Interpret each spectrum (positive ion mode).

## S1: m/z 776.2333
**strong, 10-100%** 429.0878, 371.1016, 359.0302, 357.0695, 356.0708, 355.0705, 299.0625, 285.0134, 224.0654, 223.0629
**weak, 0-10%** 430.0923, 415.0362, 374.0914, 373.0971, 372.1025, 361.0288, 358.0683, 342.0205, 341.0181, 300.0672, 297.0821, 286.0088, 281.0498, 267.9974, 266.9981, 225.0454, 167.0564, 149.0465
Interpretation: Reads as siloxane background ion. Eluted at 10.0 min.

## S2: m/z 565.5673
**strong, 10-100%** 327.3375 [C20H43N2O+], 311.3149, 310.3115 [C20H40NO+], 309.3272 [C20H41N2+], 299.3062 [C18H39N2O+], 283.2832, 282.2802 [C18H36NO+], 281.2957 [C18H37N2+]
**weak, 0-10%** 565.5667 [C36H73N2O2+ precursor], 328.3402, 312.3186, 300.3097, 284.2854
Interpretation: Likely N-[2-(hexadecanoylamino)ethyl]octadecanamide, CCCCCCCCCCCCCCCCCC(=O)NCCNC(=O)CCCCCCCCCCCCCCC or a close isomer (C36H72N2O2, [M+H]+). Class: Fatty Acyls. Eluted at 10.1 min.
Candidates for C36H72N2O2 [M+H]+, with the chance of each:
  N-[2-(hexadecanoylamino)ethyl]octadecanamide, CCCCCCCCCCCCCCCCCC(=O)NCCNC(=O)CCCCCCCCCCCCCCC, p=73%
  not listed, p=27%

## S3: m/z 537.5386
**strong, 10-100%** 363.7850, 299.3042, 283.2821, 282.2798 [C18H36NO+], 281.2971 [C18H37N2+]
**weak, 0-10%** 537.5420 [C34H69N2O2+ precursor], 497.2721, 489.8082, 471.7977, 453.7891, 444.8085, 426.7978, 408.7850, 381.7999, 371.1631, 355.0793, 354.8272, 337.8026, 336.8106, 318.7917, 309.1153, 254.2480, 80.9456
Interpretation: [M+H]+ of C34H68N2O2; a weak lead is N-[2-(hexadecanoylamino)ethyl]hexadecanamide, CCCCCCCCCCCCCCCC(=O)NCCNC(=O)CCCCCCCCCCCCCCC or something close to it. Class: Fatty Acyls. Eluted at 10.5 min.
Candidates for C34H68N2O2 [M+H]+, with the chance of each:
  N-[2-(hexadecanoylamino)ethyl]hexadecanamide, CCCCCCCCCCCCCCCC(=O)NCCNC(=O)CCCCCCCCCCCCCCC, p=65%
  not listed, p=35%

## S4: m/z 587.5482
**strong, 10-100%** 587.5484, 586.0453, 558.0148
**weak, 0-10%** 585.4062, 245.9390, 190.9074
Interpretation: The ion is C36H72N2NaO2+. Another ion of the same compound would help confirm this. Eluted at 10.6 min.

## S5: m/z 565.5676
**strong, 10-100%** 565.5732 [C36H73N2O2+ precursor], 327.3391 [C20H43N2O+], 311.3138, 310.3101, 309.3269 [C20H41N2+], 299.3069 [C18H39N2O+], 283.2844, 282.2794 [C18H36NO+], 281.2957 [C18H37N2+]
**weak, 0-10%** 562.4116, 300.3085, 109.1037
Interpretation: Likely N-[2-(hexadecanoylamino)ethyl]octadecanamide, CCCCCCCCCCCCCCCCCC(=O)NCCNC(=O)CCCCCCCCCCCCCCC or a close isomer (C36H72N2O2, [M+H]+). Class: Fatty Acyls. Eluted at 10.6 min.
Candidates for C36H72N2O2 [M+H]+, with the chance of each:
  N-[2-(hexadecanoylamino)ethyl]octadecanamide, CCCCCCCCCCCCCCCCCC(=O)NCCNC(=O)CCCCCCCCCCCCCCC, p=73%
  not listed, p=27%

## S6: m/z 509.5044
**strong, 10-100%** 310.3114 [C20H40NO+], 299.3050, 283.2833, 282.2792 [C18H36NO+], 271.2743 [C16H35N2O+], 255.2522, 254.2493 [C16H32NO+], 253.2655 [C16H33N2+], 226.2163
**weak, 0-10%** 509.5045 [C32H65N2O2+ precursor], 507.3337, 507.2474, 471.8008, 426.8021, 327.3306, 318.8022, 312.3204, 311.3135, 309.3281, 300.3076, 284.2846, 281.2954 [C18H37N2+], 272.2811, 256.2560, 244.2438, 243.2444 [C14H31N2O+], 227.2241, 225.2323 [C14H29N2+]
Interpretation: [M+H]+ of C32H64N2O2; a weak lead is N-[2-(tetradecanoylamino)ethyl]hexadecanamide, CCCCCCCCCCCCCCCC(=O)NCCNC(=O)CCCCCCCCCCCCC or something close to it. Class: Fatty Acyls. Eluted at 10.7 min.
Candidates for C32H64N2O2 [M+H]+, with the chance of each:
  N-[2-(tetradecanoylamino)ethyl]hexadecanamide, CCCCCCCCCCCCCCCC(=O)NCCNC(=O)CCCCCCCCCCCCC, p=50%
  not listed, p=50%

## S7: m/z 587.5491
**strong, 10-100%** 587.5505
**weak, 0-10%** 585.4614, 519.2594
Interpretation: Reads as inorganic or metal-containing ion. A better scan would help confirm this. Eluted at 11.5 min.

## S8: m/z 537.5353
**strong, 10-100%** 299.3055 [C18H39N2O+], 283.2831, 282.2798 [C18H36NO+], 281.2957 [C18H37N2+]
**weak, 0-10%** 537.5340 [C34H69N2O2+ precursor], 408.7880, 310.3116, 300.3105, 284.2866
Interpretation: [M+H]+ of C34H68N2O2; a weak lead is N-[2-(hexadecanoylamino)ethyl]hexadecanamide, CCCCCCCCCCCCCCCC(=O)NCCNC(=O)CCCCCCCCCCCCCCC or something close to it. Class: Fatty Acyls. Eluted at 11.5 min.
Candidates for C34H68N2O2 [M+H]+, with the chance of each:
  N-[2-(hexadecanoylamino)ethyl]hexadecanamide, CCCCCCCCCCCCCCCC(=O)NCCNC(=O)CCCCCCCCCCCCCCC, p=68%
  not listed, p=32%

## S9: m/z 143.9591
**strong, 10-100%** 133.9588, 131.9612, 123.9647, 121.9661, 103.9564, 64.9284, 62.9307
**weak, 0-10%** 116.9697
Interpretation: Reads as inorganic or metal-containing ion. Eluted at 11.6 min.

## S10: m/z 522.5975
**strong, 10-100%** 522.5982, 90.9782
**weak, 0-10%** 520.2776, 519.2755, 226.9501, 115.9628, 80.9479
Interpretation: Ion formula probably C36H76N+. Eluted at 11.8 min.

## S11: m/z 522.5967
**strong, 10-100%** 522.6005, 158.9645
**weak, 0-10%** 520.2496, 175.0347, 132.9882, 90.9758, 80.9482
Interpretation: Reads as inorganic or metal-containing ion. Eluted at 11.8 min.

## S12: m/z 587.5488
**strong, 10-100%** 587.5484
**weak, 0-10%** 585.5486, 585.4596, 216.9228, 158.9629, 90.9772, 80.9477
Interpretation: Reads as inorganic or metal-containing ion. Eluted at 12.0 min.

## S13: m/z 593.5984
**strong, 10-100%** 327.3365, 311.3137, 310.3109 [C20H40NO+], 309.3278 [C20H41N2+]
**weak, 0-10%** 593.5976 [C38H77N2O2+ precursor], 591.4014, 590.3970, 338.3419, 328.3437, 310.2346, 226.9546, 218.9173, 80.9485
Interpretation: Likely CCCCCCCCCCCCCCCCCC(=O)NCCNC(=O)CCCCCCCCCCCCCCCCC or a close isomer (C38H76N2O2, [M+H]+). Class: Fatty Acyls. Eluted at 12.0 min.
Candidates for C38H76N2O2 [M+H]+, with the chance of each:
  CCCCCCCCCCCCCCCCCC(=O)NCCNC(=O)CCCCCCCCCCCCCCCCC, p=74%
  not listed, p=26%

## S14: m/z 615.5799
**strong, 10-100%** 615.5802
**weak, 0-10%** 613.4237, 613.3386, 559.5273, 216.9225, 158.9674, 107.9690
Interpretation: Reads as inorganic or metal-containing ion. A better scan would help confirm this. Eluted at 12.1 min.

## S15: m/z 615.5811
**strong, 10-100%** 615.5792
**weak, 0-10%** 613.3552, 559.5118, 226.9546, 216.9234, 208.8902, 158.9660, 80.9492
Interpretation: Reads as inorganic or metal-containing ion. A better scan would help confirm this. Eluted at 12.1 min.

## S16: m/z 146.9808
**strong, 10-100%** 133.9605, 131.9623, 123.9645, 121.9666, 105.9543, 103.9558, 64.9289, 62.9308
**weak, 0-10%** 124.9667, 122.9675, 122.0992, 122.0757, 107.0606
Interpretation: Reads as inorganic or metal-containing ion. Eluted at 12.1 min.

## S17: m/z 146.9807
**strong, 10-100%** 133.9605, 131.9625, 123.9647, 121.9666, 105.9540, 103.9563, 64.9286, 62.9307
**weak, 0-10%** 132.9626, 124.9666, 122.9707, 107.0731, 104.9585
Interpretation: Reads as inorganic or metal-containing ion. Eluted at 12.1 min.

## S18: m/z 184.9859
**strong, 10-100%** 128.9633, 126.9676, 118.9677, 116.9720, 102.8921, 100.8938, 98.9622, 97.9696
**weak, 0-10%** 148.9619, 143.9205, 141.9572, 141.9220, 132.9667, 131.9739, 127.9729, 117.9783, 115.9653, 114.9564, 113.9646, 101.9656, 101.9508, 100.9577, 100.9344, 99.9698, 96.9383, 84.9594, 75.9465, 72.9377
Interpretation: Reads as inorganic or metal-containing ion. Eluted at 12.3 min.

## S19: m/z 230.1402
**strong, 10-100%** 230.1410 [C12H16N5+ precursor], 158.9290, 149.0832 [C7H9N4+ (C5H7N lost)], 148.0870 [C8H10N3+ (C4H6N2 lost)], 124.0873 [C6H10N3+], 107.0603 [C6H7N2+], 84.9595
**weak, 0-10%** 189.1129, 176.9371, 174.9001, 172.0844, 156.8879, 145.9272, 140.9169, 132.9291, 129.9688, 118.9677
Interpretation: Ion formula probably C12H16N5+. A better scan would help confirm this. Eluted at 12.3 min.

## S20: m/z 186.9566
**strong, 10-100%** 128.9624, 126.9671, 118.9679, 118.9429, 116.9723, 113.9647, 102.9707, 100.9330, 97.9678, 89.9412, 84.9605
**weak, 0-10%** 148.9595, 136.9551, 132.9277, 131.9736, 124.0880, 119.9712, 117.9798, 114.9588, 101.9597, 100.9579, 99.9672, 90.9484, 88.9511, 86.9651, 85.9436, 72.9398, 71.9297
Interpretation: Reads as inorganic or metal-containing ion. Eluted at 12.4 min.

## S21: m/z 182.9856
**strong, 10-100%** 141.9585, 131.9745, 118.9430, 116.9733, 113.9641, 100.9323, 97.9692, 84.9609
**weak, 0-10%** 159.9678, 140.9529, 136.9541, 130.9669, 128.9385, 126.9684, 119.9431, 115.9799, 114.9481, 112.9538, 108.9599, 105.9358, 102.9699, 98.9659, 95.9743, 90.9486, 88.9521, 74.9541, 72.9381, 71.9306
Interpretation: Reads as inorganic or metal-containing ion. Eluted at 12.5 min.

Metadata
Organism: Acinonyx jubatus
Instrument: maXis
Study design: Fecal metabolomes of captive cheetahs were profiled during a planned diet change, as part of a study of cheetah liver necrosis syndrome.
Material: feces
Method: C18 UHPLC, maXis Q-TOF, positive mode
Treatment: diet transition phase 3
Extract: 50% methanol
Title: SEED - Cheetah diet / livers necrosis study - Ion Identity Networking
Tags: cheetah, liver, diet, food, fecal
Repository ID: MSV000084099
